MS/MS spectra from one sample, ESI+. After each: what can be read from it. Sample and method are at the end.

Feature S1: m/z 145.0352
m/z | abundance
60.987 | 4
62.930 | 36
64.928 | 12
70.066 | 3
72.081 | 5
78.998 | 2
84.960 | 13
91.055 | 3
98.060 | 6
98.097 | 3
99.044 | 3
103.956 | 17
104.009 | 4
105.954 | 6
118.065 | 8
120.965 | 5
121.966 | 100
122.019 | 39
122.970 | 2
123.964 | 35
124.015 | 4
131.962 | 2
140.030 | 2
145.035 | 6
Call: Not annotated. Retention time: 361 s.

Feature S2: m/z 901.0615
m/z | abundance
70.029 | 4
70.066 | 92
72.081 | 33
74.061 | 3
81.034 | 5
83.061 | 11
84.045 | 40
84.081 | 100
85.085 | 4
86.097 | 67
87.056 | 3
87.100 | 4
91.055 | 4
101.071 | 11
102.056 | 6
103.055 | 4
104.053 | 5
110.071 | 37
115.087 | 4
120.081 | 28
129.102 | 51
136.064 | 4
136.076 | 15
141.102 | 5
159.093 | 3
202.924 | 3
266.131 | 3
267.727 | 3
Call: Low-mass fragments fit 120.081 C8H10N+, 110.071 C5H8N3+, 102.056 C4H8NO2+, 101.071 C4H9N2O+, 86.097 C5H12N+, 84.081 C5H10N+, 84.045 C4H6NO+, 83.061 C4H7N2+, 72.081 C4H10N+, 70.066 C4H8N+. Retention time: 369 s.

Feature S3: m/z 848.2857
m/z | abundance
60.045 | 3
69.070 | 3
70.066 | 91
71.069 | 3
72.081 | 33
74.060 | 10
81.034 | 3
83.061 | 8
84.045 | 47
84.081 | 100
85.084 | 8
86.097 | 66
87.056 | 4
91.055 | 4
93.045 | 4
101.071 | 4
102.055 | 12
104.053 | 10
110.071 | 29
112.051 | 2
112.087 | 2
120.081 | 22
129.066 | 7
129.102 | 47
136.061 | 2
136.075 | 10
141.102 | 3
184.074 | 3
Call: Low-mass fragments fit 129.066 C5H9N2O2+, 120.081 C8H10N+, 110.071 C5H8N3+, 102.055 C4H8NO2+, 86.097 C5H12N+, 84.081 C5H10N+, 84.045 C4H6NO+, 83.061 C4H7N2+, 74.060 C3H8NO+, 72.081 C4H10N+, 70.066 C4H8N+. Retention time: 368 s.

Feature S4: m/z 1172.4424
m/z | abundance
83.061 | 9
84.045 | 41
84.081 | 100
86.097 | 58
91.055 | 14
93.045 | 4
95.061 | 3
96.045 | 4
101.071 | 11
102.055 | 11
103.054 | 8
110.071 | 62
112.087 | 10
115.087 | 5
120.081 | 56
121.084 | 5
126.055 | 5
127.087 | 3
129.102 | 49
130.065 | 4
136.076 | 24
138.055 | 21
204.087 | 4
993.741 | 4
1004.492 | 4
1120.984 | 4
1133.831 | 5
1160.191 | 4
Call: Low-mass fragments fit 129.102 C6H13N2O+, 126.055 C6H8NO2+, 120.081 C8H10N+, 115.087 C5H11N2O+, 112.087 C5H10N3+, 110.071 C5H8N3+, 103.054 C8H7+, 102.055 C4H8NO2+, 101.071 C4H9N2O+, 91.055 C7H7+, 86.097 C5H12N+, 84.081 C5H10N+, 84.045 C4H6NO+, 83.061 C4H7N2+. Retention time: 367 s.

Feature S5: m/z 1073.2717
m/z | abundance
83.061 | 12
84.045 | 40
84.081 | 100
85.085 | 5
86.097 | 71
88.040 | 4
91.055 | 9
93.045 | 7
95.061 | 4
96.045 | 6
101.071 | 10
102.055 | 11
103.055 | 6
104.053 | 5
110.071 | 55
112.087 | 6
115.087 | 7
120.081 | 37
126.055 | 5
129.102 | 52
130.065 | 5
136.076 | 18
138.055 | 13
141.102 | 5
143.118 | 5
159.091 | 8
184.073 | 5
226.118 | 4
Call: Low-mass fragments fit 159.091 C10H11N2+, 130.065 C9H8N+, 129.102 C6H13N2O+, 120.081 C8H10N+, 115.087 C5H11N2O+, 112.087 C5H10N3+, 110.071 C5H8N3+, 103.055 C8H7+, 102.055 C4H8NO2+, 101.071 C4H9N2O+, 96.045 C5H6NO+, 93.045 C5H5N2+, 91.055 C7H7+, 86.097 C5H12N+, 84.081 C5H10N+, 84.045 C4H6NO+, 83.061 C4H7N2+. Retention time: 358 s.

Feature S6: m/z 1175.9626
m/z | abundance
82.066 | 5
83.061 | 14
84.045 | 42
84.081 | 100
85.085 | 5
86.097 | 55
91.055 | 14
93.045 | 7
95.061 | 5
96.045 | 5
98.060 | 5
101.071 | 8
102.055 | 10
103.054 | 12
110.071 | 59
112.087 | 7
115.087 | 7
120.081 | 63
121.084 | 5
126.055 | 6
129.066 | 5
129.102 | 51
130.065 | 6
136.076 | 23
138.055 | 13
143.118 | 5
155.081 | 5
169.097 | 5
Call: Low-mass fragments fit 143.118 C7H15N2O+, 138.055 C7H8NO2+, 126.055 C6H8NO2+, 120.081 C8H10N+, 115.087 C5H11N2O+, 112.087 C5H10N3+, 110.071 C5H8N3+, 103.054 C8H7+, 102.055 C4H8NO2+, 101.071 C4H9N2O+, 93.045 C5H5N2+, 91.055 C7H7+, 86.097 C5H12N+, 84.081 C5H10N+, 84.045 C4H6NO+, 83.061 C4H7N2+. Retention time: 361 s.

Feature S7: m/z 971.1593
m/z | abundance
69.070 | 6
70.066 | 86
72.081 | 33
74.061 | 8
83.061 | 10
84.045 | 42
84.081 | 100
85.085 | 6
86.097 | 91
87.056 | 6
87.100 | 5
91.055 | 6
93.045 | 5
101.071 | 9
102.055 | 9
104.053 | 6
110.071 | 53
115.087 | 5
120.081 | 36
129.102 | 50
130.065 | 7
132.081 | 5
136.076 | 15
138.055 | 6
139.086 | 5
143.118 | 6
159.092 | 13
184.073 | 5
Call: Low-mass fragments fit 159.092 C10H11N2+, 130.065 C9H8N+, 129.102 C6H13N2O+, 120.081 C8H10N+, 110.071 C5H8N3+, 102.055 C4H8NO2+, 101.071 C4H9N2O+, 91.055 C7H7+, 87.056 C3H7N2O+, 86.097 C5H12N+, 84.081 C5H10N+, 84.045 C4H6NO+, 83.061 C4H7N2+, 74.061 C3H8NO+, 72.081 C4H10N+, 70.066 C4H8N+, 69.070 C5H9+. Retention time: 358 s.

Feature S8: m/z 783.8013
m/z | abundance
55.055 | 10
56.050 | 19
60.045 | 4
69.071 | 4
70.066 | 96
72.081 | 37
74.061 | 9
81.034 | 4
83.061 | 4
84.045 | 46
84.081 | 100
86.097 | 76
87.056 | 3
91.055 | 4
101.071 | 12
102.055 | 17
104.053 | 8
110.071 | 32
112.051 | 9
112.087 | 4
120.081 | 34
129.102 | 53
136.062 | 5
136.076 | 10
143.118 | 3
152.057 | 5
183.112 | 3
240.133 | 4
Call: Low-mass fragments fit 136.076 C8H10NO+, 136.062 C5H6N5+, 120.081 C8H10N+, 112.051 C4H6N3O+, 110.071 C5H8N3+, 102.055 C4H8NO2+, 101.071 C4H9N2O+, 86.097 C5H12N+, 84.081 C5H10N+, 84.045 C4H6NO+, 74.061 C3H8NO+, 72.081 C4H10N+, 70.066 C4H8N+, 56.050 C3H6N+, 55.055 C4H7+. Retention time: 368 s.

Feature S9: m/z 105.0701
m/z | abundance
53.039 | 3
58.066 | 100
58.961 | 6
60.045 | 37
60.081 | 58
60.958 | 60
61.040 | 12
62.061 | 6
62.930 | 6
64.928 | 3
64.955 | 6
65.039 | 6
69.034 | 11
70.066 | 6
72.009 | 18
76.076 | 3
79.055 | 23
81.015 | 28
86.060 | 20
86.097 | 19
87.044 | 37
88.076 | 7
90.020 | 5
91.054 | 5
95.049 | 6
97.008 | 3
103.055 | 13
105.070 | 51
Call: Low-mass fragments fit 103.055 C8H7+, 91.054 C7H7+, 79.055 C6H7+, 65.039 C5H5+. Retention time: 366 s.

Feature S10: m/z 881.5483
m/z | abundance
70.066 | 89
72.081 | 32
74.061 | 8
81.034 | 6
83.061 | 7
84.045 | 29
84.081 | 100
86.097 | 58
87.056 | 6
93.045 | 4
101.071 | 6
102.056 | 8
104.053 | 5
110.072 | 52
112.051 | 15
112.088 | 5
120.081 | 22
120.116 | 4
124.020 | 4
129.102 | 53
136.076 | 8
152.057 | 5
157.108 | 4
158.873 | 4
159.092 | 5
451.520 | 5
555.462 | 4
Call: Low-mass fragments fit 136.076 C8H10NO+, 129.102 C6H13N2O+, 120.081 C8H10N+, 112.051 C4H6N3O+, 110.072 C5H8N3+, 102.056 C4H8NO2+, 101.071 C4H9N2O+, 87.056 C3H7N2O+, 86.097 C5H12N+, 84.081 C5H10N+, 84.045 C4H6NO+, 83.061 C4H7N2+, 81.034 C5H5O+, 74.061 C3H8NO+, 72.081 C4H10N+, 70.066 C4H8N+. Retention time: 372 s.

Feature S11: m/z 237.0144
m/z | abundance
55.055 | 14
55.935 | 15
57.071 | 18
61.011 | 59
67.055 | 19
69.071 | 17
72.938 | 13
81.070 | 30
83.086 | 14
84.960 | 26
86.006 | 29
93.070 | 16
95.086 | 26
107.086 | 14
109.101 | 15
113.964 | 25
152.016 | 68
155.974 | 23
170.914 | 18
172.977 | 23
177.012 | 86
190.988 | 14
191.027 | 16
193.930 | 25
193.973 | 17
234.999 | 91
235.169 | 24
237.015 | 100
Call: Ion C10H9N2OS2+, likely [M+H]+ of C10H8N2OS2; structure open. Retention time: 369 s.

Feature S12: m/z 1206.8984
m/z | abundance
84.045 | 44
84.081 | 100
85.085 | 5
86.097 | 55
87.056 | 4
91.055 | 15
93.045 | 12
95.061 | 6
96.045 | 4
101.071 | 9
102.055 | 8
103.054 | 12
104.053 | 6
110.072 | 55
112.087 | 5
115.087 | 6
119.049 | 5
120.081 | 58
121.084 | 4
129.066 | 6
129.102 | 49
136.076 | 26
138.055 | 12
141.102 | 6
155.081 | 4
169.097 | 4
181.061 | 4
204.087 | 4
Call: Low-mass fragments fit 138.055 C7H8NO2+, 136.076 C8H10NO+, 129.066 C5H9N2O2+, 120.081 C8H10N+, 115.087 C5H11N2O+, 112.087 C5H10N3+, 110.072 C5H8N3+, 103.054 C8H7+, 102.055 C4H8NO2+, 101.071 C4H9N2O+, 95.061 C5H7N2+, 93.045 C5H5N2+, 91.055 C7H7+, 86.097 C5H12N+, 84.081 C5H10N+, 84.045 C4H6NO+. Retention time: 363 s.

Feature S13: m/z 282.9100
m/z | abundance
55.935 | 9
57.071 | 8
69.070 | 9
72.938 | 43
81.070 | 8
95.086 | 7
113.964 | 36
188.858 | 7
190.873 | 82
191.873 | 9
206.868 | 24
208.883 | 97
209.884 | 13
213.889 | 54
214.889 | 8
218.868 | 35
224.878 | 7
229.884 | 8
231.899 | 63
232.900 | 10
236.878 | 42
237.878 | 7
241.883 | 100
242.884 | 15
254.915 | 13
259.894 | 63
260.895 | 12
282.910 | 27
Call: Likely inorganic or metal-containing ion. Retention time: 360 s.

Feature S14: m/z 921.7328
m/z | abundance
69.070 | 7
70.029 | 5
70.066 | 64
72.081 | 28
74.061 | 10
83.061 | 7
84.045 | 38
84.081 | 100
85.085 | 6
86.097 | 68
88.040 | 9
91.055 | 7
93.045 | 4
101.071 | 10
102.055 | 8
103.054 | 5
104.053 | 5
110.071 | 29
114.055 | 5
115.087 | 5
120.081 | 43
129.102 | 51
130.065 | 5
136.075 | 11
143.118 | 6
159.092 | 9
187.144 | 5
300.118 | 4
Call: Low-mass fragments fit 159.092 C10H11N2+, 120.081 C8H10N+, 114.055 C5H8NO2+, 110.071 C5H8N3+, 103.054 C8H7+, 102.055 C4H8NO2+, 101.071 C4H9N2O+, 91.055 C7H7+, 88.040 C3H6NO2+, 86.097 C5H12N+, 84.081 C5H10N+, 84.045 C4H6NO+, 83.061 C4H7N2+, 74.061 C3H8NO+, 72.081 C4H10N+, 70.066 C4H8N+, 69.070 C5H9+. Retention time: 368 s.

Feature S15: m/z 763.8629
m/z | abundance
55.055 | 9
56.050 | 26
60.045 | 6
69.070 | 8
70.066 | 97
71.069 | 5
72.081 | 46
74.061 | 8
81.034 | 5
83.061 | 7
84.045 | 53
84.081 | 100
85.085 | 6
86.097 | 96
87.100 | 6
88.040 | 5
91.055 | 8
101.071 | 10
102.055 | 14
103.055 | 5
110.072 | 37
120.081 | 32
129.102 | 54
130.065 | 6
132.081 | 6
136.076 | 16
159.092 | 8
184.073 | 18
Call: Low-mass fragments fit 159.092 C10H11N2+, 132.081 C9H10N+, 130.065 C9H8N+, 120.081 C8H10N+, 110.072 C5H8N3+, 102.055 C4H8NO2+, 101.071 C4H9N2O+, 91.055 C7H7+, 86.097 C5H12N+, 84.081 C5H10N+, 84.045 C4H6NO+, 83.061 C4H7N2+, 74.061 C3H8NO+, 72.081 C4H10N+, 70.066 C4H8N+, 69.070 C5H9+, 60.045 C2H6NO+, 56.050 C3H6N+, 55.055 C4H7+. Retention time: 358 s.

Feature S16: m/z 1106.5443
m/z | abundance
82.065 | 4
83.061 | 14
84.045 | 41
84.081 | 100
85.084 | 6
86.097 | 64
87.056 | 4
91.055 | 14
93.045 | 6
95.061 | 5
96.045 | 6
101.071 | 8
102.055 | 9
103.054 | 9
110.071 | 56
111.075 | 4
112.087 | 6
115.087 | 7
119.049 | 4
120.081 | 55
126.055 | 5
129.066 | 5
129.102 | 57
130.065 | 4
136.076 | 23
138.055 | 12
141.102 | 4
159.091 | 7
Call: Low-mass fragments fit 136.076 C8H10NO+, 129.102 C6H13N2O+, 120.081 C8H10N+, 115.087 C5H11N2O+, 112.087 C5H10N3+, 110.071 C5H8N3+, 103.054 C8H7+, 102.055 C4H8NO2+, 101.071 C4H9N2O+, 96.045 C5H6NO+, 93.045 C5H5N2+, 91.055 C7H7+, 86.097 C5H12N+, 84.081 C5H10N+, 84.045 C4H6NO+, 83.061 C4H7N2+. Retention time: 360 s.

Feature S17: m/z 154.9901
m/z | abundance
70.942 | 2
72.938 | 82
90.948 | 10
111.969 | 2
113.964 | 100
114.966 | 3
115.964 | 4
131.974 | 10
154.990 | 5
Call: Likely inorganic or metal-containing ion. Retention time: 372 s.

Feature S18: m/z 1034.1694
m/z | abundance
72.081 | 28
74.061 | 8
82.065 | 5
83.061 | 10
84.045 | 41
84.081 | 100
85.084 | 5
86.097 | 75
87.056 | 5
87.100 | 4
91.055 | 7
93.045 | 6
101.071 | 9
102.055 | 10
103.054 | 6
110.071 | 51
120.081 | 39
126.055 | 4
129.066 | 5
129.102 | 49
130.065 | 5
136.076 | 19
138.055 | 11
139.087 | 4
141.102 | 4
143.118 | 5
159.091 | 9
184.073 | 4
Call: Low-mass fragments fit 159.091 C10H11N2+, 130.065 C9H8N+, 129.102 C6H13N2O+, 120.081 C8H10N+, 110.071 C5H8N3+, 103.054 C8H7+, 102.055 C4H8NO2+, 101.071 C4H9N2O+, 93.045 C5H5N2+, 91.055 C7H7+, 87.056 C3H7N2O+, 86.097 C5H12N+, 84.081 C5H10N+, 84.045 C4H6NO+, 83.061 C4H7N2+, 74.061 C3H8NO+, 72.081 C4H10N+. Retention time: 359 s.

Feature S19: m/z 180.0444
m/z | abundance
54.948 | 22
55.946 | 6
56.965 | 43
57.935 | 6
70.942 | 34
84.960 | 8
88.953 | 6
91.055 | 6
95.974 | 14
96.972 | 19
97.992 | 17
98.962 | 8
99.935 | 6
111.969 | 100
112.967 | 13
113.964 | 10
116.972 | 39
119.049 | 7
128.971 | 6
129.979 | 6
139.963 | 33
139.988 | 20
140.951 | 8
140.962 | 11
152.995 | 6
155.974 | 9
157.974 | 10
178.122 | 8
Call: Likely inorganic or metal-containing ion. A better scan would help confirm this. Retention time: 361 s.

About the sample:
Organism: Mus musculus
MS platform: Q Exactive
Run details: run type: standard; method: C8 column, positive mode, Q Exactive
Title: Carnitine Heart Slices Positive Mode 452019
